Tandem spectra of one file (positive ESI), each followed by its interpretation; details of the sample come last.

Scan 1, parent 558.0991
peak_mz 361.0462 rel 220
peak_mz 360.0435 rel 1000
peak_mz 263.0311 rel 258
Unassigned. Observed at 2.6 min.

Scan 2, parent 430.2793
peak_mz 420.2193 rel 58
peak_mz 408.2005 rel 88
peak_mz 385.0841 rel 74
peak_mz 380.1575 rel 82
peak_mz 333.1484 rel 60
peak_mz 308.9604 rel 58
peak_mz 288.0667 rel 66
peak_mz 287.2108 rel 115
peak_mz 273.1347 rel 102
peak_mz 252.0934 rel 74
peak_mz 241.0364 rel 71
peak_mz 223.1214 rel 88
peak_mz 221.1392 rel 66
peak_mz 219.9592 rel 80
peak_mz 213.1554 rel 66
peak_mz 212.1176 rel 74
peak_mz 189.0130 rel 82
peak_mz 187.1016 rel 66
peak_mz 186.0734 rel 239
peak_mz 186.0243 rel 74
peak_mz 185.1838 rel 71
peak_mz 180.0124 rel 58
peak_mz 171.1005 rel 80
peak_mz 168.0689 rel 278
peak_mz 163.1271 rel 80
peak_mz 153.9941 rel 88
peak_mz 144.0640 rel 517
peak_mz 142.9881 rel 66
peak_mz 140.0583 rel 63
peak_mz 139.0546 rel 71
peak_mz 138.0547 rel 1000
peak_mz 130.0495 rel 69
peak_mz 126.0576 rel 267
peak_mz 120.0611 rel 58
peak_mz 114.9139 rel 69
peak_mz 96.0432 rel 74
Ion formula probably C22H40NO7+. Observed at 3.6 min.

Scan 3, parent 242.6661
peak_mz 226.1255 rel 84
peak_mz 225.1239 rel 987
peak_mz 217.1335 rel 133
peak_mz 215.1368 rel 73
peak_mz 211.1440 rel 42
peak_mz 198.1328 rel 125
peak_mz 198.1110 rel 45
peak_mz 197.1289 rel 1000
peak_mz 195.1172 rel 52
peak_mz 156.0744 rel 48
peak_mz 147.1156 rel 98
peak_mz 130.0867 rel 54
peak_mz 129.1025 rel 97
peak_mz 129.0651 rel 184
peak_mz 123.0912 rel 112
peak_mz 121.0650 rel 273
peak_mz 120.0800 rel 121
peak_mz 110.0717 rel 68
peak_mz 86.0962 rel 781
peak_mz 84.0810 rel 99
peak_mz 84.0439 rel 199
Unknown. Observed at 1.0 min.

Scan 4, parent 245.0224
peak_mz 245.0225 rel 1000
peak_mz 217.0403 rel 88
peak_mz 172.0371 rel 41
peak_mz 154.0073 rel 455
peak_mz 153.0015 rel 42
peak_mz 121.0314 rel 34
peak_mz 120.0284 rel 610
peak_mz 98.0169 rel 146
Tentative formulas, best first: C8H9N2O5S+ (score 0.76, explains 76%). The first would be C8H8N2O5S as [M+H]+. Assuming C8H9N2O5S+: assigned ions: 153.0015 C7H5O2S+, 120.0284 C3H6NO4+. Observed at 2.6 min.

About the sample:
Study organism: Homo sapiens
Acquired on: maXis
Extract: SPE, 100% methanol elution
Material: culture supernatant
Medium: tryptic soy broth
Strain: Klebsiella oxytoca MIT 10-5245
Method: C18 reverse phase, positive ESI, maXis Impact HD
Setting: aerobic
Project: HMP cultures full set
MassIVE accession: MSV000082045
